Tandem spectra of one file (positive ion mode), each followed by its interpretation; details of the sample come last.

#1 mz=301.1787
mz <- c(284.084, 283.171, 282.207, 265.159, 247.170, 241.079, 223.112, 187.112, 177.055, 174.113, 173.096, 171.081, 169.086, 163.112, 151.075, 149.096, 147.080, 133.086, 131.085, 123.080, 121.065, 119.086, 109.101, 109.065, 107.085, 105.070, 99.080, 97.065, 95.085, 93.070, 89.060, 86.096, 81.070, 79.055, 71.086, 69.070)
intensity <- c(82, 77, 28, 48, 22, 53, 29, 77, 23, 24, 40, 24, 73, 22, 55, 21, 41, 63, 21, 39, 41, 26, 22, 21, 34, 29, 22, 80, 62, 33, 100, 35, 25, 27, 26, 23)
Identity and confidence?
Losses from the precursor: 2 H2O to 265.159. Low-mass fragments fit 163.112 C11H15O+, 149.096 C10H13O+, 131.085 C10H11+, 119.086 C9H11+, 109.101 C8H13+, 107.085 C8H11+, 105.070 C8H9+, 95.085 C7H11+, 93.070 C7H9+, 89.060 C4H9O2+, 86.096 C5H12N+, 81.070 C6H9+, 79.055 C6H7+, 71.086 C5H11+, 69.070 C5H9+. It comes off at 2.6 min.

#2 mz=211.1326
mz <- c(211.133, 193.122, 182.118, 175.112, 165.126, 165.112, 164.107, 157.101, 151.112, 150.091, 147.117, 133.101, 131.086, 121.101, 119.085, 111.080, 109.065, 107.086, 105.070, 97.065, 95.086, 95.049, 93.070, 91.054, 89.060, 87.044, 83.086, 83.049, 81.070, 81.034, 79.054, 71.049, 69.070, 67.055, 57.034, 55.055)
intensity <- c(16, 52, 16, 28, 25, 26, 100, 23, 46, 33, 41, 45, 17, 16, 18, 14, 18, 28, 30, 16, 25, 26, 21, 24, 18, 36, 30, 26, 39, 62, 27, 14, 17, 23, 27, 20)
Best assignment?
Composition C12H19O3+; not identified further. It comes off at 2.6 min.
Ranked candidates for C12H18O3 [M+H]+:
2-furan-octanoic acid, O=C(O)CCCCCCCc1ccco1 (4%)
Jasmonic acid, CCC=CCC1C(=O)CCC1CC(=O)O (4%)
not listed (92%)
Annotated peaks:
55.055: C4H7+
57.034: C3H5O+
67.055: C5H7+
69.070: C5H9+
71.049: C4H7O+
79.054: C6H7+
81.034: C5H5O+
81.070: C6H9+
83.049: C5H7O+
83.086: C6H11+
87.044: C4H7O2+
91.054: C7H7+
93.070: C7H9+
95.049: C6H7O+
95.086: C7H11+
97.065: C6H9O+
105.070: C8H9+
107.086: C8H11+
109.065: C7H9O+
111.080: C7H11O+
119.085: C9H11+
121.101: C9H13+
131.086: C10H11+
133.101: C10H13+
147.117: C11H15+
151.112: C10H15O+
157.101: C12H13+
175.112: C12H15O+
193.122: C12H17O2+
211.133: C12H19O3+ precursor

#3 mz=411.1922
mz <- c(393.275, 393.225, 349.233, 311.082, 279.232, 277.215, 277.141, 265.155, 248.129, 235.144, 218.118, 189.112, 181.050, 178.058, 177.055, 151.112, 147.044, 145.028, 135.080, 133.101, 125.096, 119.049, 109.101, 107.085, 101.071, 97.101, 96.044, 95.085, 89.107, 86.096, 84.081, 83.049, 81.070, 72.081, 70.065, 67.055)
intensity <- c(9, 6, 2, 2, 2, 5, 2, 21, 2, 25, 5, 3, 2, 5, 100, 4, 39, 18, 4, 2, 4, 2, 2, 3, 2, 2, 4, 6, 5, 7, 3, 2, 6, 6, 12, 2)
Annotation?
Tentatively COc1cc(C=CC(=O)NCCCCNC(=O)C=Cc2ccc(O)cc2)ccc1O (C23H26N2O5, [M+H]+). It comes off at 2.6 min.
Ranked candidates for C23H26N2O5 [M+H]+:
COc1cc(C=CC(=O)NCCCCNC(=O)C=Cc2ccc(O)cc2)ccc1O (70%)
Coumaroyl feruloylputrescine, COc1cc(C=CC(=O)N(CCCCN)C(=O)C=Cc2ccc(O)cc2)ccc1O (4%)
not listed (26%)
Annotated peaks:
70.065: C4H8N+
72.081: C4H10N+
81.070: C6H9+
86.096: C5H12N+
89.107: C4H13N2+
95.085: C7H11+
125.096: C8H13O+
135.080: C9H11O+
145.028: C9H5O2+
147.044: C9H7O2+
177.055: C10H9O3+
218.118: C13H16NO2+
235.144: C13H19N2O2+
265.155: C14H21N2O3+

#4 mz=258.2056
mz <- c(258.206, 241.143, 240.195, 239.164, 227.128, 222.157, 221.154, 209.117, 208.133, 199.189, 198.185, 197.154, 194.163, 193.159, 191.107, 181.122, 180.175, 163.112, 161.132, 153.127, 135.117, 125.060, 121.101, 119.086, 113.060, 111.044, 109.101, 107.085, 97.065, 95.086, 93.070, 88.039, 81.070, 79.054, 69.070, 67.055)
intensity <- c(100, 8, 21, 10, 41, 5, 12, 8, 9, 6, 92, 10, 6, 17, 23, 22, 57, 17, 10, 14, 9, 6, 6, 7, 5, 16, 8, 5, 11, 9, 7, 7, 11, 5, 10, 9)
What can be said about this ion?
C14H28NO3+; most likely C14H27NO3 as [M+H]+. No structure assigned. It comes off at 2.6 min.
Annotated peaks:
67.055: C5H7+
69.070: C5H9+
79.054: C6H7+
81.070: C6H9+
88.039: C3H6NO2+
93.070: C7H9+
95.086: C7H11+
97.065: C6H9O+
107.085: C8H11+
109.101: C8H13+
111.044: C6H7O2+
113.060: C6H9O2+
119.086: C9H11+
121.101: C9H13+
125.060: C7H9O2+
135.117: C10H15+
153.127: C10H17O+
161.132: C12H17+
163.112: C11H15O+
180.175: C12H22N+
181.122: C11H17O2+
193.159: C13H21O+
197.154: C12H21O2+
198.185: C12H24NO+
240.195: C14H26NO2+
258.206: C14H28NO3+ precursor

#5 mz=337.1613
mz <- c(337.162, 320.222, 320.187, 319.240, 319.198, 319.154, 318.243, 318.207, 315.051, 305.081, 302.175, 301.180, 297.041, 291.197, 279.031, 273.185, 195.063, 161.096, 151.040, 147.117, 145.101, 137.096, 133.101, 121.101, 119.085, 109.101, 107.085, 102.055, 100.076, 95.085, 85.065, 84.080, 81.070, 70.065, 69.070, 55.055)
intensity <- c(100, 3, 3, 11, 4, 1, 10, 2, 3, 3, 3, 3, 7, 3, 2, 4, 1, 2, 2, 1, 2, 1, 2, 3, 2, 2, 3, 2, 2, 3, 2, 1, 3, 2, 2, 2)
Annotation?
Low-mass fragments fit 147.117 C11H15+, 145.101 C11H13+, 133.101 C10H13+, 121.101 C9H13+, 119.085 C9H11+, 109.101 C8H13+, 107.085 C8H11+, 102.055 C4H8NO2+, 95.085 C7H11+, 84.080 C5H10N+, 81.070 C6H9+, 70.065 C4H8N+, 69.070 C5H9+, 55.055 C4H7+. It comes off at 2.6 min.

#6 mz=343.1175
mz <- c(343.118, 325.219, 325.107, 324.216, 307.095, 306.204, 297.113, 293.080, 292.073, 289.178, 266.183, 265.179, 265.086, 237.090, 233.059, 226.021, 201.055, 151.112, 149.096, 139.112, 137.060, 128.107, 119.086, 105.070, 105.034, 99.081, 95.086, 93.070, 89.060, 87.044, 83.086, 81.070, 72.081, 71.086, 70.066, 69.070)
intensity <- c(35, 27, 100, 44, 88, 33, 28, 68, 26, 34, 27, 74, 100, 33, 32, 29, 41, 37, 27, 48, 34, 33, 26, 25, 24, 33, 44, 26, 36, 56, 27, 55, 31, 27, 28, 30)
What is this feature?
Losses from the precursor: H2O to 325.107, CH2O2 to 297.113. Low-mass fragments fit 149.096 C10H13O+, 119.086 C9H11+, 105.070 C8H9+, 99.081 C6H11O+, 95.086 C7H11+, 93.070 C7H9+, 89.060 C4H9O2+, 87.044 C4H7O2+, 83.086 C6H11+, 81.070 C6H9+, 72.081 C4H10N+, 71.086 C5H11+, 70.066 C4H8N+, 69.070 C5H9+. It comes off at 2.6 min.

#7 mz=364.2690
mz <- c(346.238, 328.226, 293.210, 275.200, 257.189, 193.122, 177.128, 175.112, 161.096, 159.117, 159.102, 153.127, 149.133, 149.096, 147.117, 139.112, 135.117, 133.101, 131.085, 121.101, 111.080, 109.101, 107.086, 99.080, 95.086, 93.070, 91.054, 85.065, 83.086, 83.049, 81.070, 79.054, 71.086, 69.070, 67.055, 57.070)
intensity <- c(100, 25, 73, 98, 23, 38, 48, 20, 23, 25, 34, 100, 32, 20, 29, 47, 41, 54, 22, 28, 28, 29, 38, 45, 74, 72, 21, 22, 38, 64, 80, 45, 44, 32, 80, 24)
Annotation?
C18H38NO6+; most likely C18H34O6 as [M+NH4]+. No structure assigned. It comes off at 2.7 min.
Annotated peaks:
57.070: C4H9+
67.055: C5H7+
69.070: C5H9+
71.086: C5H11+
79.054: C6H7+
81.070: C6H9+
83.049: C5H7O+
83.086: C6H11+
85.065: C5H9O+
91.054: C7H7+
93.070: C7H9+
95.086: C7H11+
99.080: C6H11O+
107.086: C8H11+
109.101: C8H13+
111.080: C7H11O+
121.101: C9H13+
131.085: C10H11+
133.101: C10H13+
135.117: C10H15+
139.112: C9H15O+
147.117: C11H15+
149.096: C10H13O+
149.133: C11H17+
153.127: C10H17O+
159.102: C8H15O3+
159.117: C12H15+
161.096: C11H13O+
175.112: C12H15O+
177.128: C12H17O+
193.122: C12H17O2+
275.200: C18H27O2+
293.210: C18H29O3+

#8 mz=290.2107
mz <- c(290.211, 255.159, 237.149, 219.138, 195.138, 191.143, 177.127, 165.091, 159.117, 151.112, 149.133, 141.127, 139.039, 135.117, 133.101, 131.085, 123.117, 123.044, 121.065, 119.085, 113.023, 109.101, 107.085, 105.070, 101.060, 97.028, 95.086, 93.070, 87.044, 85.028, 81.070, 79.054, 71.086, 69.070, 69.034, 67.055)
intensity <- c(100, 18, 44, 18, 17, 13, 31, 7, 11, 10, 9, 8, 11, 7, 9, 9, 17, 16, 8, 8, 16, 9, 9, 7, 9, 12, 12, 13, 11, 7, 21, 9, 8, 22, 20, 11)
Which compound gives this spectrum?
Ion formula probably C18H28NO2+. It comes off at 2.7 min.
Annotated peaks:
67.055: C5H7+
69.034: C4H5O+
69.070: C5H9+
71.086: C5H11+
79.054: C6H7+
81.070: C6H9+
85.028: C4H5O2+
87.044: C4H7O2+
93.070: C7H9+
95.086: C7H11+
97.028: C5H5O2+
101.060: C5H9O2+
105.070: C8H9+
107.085: C8H11+
109.101: C8H13+
119.085: C9H11+
121.065: C8H9O+
123.044: C7H7O2+
123.117: C9H15+
131.085: C10H11+
133.101: C10H13+
135.117: C10H15+
141.127: C9H17O+
149.133: C11H17+
151.112: C10H15O+
159.117: C12H15+
165.091: C10H13O2+
177.127: C12H17O+
191.143: C13H19O+
195.138: C12H19O2+
219.138: C14H19O2+
290.211: C18H28NO2+ precursor

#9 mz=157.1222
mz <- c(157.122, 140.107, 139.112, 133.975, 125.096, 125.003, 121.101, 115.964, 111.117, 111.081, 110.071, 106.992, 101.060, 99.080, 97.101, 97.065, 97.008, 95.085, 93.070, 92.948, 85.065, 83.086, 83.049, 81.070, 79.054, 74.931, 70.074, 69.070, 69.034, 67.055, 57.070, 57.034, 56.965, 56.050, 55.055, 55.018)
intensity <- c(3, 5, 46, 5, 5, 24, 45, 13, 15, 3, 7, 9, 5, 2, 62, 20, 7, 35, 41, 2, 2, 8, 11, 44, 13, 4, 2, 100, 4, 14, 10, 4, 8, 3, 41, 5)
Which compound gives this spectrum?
Tentatively Delta-nonalactone, CCCCC1CCCC(=O)O1 or a related isomer (C9H16O2, [M+H]+). Likely class: Lactones. It comes off at 2.7 min.
Ranked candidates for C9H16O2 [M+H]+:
Delta-nonalactone, CCCCC1CCCC(=O)O1 (28%)
-Nonanolactone, CCCCCC1CCC(=O)O1 (14%)
3-Methyl-4-octanolide, CCCCC1OC(=O)CC1C (5%)
4-Hydroxynonenal, CCCCCC(O)C=CC=O (3%)
not listed (50%)
Annotated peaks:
55.018: C3H3O+
55.055: C4H7+
57.034: C3H5O+
57.070: C4H9+
67.055: C5H7+
69.070: C5H9+
79.054: C6H7+
81.070: C6H9+
83.049: C5H7O+
83.086: C6H11+
93.070: C7H9+
95.085: C7H11+
97.065: C6H9O+
97.101: C7H13+
101.060: C5H9O2+
111.117: C8H15+
121.101: C9H13+
125.096: C8H13O+
139.112: C9H15O+
157.122: C9H17O2+ precursor

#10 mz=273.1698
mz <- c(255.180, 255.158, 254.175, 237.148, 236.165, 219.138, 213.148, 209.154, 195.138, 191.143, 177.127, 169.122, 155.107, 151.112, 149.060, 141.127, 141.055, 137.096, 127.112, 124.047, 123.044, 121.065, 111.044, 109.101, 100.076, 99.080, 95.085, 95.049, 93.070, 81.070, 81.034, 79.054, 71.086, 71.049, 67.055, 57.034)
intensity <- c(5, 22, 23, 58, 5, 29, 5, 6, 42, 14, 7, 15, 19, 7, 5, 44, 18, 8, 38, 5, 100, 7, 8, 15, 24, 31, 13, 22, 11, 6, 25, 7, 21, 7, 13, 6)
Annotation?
C14H25O5+; most likely C14H24O5 as [M+H]+. No structure assigned. It comes off at 2.7 min.
Annotated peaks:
57.034: C3H5O+
67.055: C5H7+
71.049: C4H7O+
71.086: C5H11+
79.054: C6H7+
81.034: C5H5O+
81.070: C6H9+
93.070: C7H9+
95.049: C6H7O+
95.085: C7H11+
99.080: C6H11O+
109.101: C8H13+
111.044: C6H7O2+
121.065: C8H9O+
123.044: C7H7O2+
127.112: C8H15O+
137.096: C9H13O+
141.055: C7H9O3+
141.127: C9H17O+
149.060: C9H9O2+
151.112: C10H15O+
155.107: C9H15O2+
169.122: C10H17O2+
177.127: C12H17O+
191.143: C13H19O+
195.138: C12H19O2+
209.154: C13H21O2+
213.148: C12H21O3+
219.138: C14H19O2+
237.148: C14H21O3+
255.158: C14H23O4+

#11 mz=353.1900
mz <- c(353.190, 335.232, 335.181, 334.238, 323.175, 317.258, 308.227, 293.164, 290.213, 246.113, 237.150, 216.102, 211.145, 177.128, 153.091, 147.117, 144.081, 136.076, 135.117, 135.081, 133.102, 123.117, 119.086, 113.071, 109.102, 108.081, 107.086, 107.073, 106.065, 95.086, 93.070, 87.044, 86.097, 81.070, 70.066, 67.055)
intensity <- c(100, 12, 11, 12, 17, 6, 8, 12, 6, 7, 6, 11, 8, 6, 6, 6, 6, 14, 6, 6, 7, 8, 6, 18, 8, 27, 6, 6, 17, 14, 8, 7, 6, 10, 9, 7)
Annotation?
Losses from the precursor: H2O to 335.181. Low-mass fragments fit 147.117 C11H15+, 144.081 C10H10N+, 136.076 C8H10NO+, 135.117 C10H15+, 135.081 C9H11O+, 133.102 C10H13+, 123.117 C9H15+, 119.086 C9H11+, 113.071 C5H9N2O+, 109.102 C8H13+, 108.081 C7H10N+, 107.086 C8H11+, 106.065 C7H8N+, 95.086 C7H11+, 93.070 C7H9+, 87.044 C4H7O2+, 86.097 C5H12N+, 81.070 C6H9+, 70.066 C4H8N+, 67.055 C5H7+. It comes off at 2.7 min.

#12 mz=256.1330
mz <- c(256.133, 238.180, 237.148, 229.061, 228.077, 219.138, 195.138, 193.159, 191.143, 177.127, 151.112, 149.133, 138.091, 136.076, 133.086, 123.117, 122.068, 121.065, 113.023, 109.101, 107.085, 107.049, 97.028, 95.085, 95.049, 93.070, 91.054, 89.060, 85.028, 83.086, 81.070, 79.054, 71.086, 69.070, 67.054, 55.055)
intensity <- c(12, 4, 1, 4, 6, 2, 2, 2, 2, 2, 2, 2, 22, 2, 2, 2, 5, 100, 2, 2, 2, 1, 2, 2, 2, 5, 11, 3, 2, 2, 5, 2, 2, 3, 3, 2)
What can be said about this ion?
Tentatively N-[2-(4-hydroxyphenyl)ethyl]-2-phenylacetamide, O=C(Cc1ccccc1)NCCc1ccc(O)cc1 (C16H17NO2, [M+H]+). It comes off at 2.7 min.
Ranked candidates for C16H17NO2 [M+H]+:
N-[2-(4-hydroxyphenyl)ethyl]-2-phenylacetamide, O=C(Cc1ccccc1)NCCc1ccc(O)cc1 (63%)
not listed (37%)
Annotated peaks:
81.070: C6H9+
91.054: C7H7+
93.070: C7H9+
121.065: C8H9O+
138.091: C8H12NO+
256.133: C16H18NO2+ precursor

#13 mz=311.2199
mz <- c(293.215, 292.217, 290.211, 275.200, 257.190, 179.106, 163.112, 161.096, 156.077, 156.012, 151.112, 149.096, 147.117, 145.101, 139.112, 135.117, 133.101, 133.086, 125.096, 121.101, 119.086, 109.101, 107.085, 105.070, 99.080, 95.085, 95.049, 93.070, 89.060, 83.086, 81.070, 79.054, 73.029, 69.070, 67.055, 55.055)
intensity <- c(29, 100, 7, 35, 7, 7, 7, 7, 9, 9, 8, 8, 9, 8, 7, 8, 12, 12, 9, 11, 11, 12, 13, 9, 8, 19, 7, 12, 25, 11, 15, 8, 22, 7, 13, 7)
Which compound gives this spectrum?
C18H31O4+; most likely C18H32O5 as [M+H-H2O]+. No structure assigned. A better scan would help confirm this. It comes off at 2.7 min.
Annotated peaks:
55.055: C4H7+
67.055: C5H7+
69.070: C5H9+
73.029: C3H5O2+
79.054: C6H7+
81.070: C6H9+
83.086: C6H11+
93.070: C7H9+
95.049: C6H7O+
95.085: C7H11+
99.080: C6H11O+
105.070: C8H9+
107.085: C8H11+
109.101: C8H13+
119.086: C9H11+
121.101: C9H13+
125.096: C8H13O+
133.101: C10H13+
135.117: C10H15+
139.112: C9H15O+
145.101: C11H13+
147.117: C11H15+
149.096: C10H13O+
151.112: C10H15O+
161.096: C11H13O+
163.112: C11H15O+
179.106: C11H15O2+
257.190: C18H25O+
275.200: C18H27O2+

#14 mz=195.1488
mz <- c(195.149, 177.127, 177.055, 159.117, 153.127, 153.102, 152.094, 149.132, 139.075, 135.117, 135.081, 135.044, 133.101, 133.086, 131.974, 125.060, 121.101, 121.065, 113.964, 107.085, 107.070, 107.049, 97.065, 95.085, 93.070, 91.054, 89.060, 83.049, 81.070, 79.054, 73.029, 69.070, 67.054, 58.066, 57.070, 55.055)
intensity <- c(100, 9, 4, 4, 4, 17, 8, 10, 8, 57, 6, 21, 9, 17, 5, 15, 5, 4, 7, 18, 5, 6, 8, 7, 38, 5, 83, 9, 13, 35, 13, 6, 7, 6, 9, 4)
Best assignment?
Ion formula probably C11H19N2O+. It comes off at 2.8 min.
Ranked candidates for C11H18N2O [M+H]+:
1-adamantylurea, NC(=O)NC12CC3CC(CC(C3)C1)C2 (10%)
4-propan-2-yl-3,5,6,7,8,8a-hexahydro-1H-quinazolin-2-one, CC(C)C1=C2CCCCC2NC(=O)N1 (4%)
not listed (86%)
Annotated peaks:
55.055: C4H7+
57.070: C4H9+
58.066: C3H8N+
67.054: C5H7+
69.070: C5H9+
79.054: C6H7+
81.070: C6H9+
83.049: C5H7O+
91.054: C7H7+
93.070: C7H9+
95.085: C7H11+
97.065: C6H9O+
107.049: C7H7O+
107.085: C8H11+
121.065: C8H9O+
121.101: C9H13+
133.101: C10H13+
135.081: C9H11O+
135.117: C10H15+
153.102: C8H13N2O+
153.127: C10H17O+
195.149: C11H19N2O+ precursor

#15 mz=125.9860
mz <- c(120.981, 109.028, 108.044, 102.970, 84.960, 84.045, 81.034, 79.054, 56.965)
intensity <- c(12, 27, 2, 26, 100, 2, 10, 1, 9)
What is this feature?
Reads as calcium adduct ion (CaC3H4NO2+). It comes off at 2.8 min.

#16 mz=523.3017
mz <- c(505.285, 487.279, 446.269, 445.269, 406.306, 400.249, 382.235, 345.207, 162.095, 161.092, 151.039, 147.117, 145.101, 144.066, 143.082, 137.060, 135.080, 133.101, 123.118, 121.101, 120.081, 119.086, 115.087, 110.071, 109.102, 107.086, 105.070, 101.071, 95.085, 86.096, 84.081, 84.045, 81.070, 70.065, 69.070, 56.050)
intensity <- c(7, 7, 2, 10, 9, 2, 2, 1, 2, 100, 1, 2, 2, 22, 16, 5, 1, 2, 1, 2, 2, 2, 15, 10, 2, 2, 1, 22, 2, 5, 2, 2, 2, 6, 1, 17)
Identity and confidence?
Ion formula probably C27H43N2O8+. A better scan would help confirm this. It comes off at 2.8 min.
Annotated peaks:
56.050: C3H6N+
70.065: C4H8N+
86.096: C5H12N+
101.071: C4H9N2O+
115.087: C5H11N2O+
137.060: C8H9O2+
143.082: C6H11N2O2+
144.066: C6H10NO3+
161.092: C6H13N2O3+
445.269: C25H37N2O5+
487.279: C27H39N2O6+

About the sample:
Source given for the study: environmental samples
Acquired on: Q Exactive
Preparation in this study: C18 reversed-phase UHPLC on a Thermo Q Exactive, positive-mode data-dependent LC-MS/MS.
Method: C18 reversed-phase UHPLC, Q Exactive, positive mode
Study: EMP 500 Metabolomics
Accession: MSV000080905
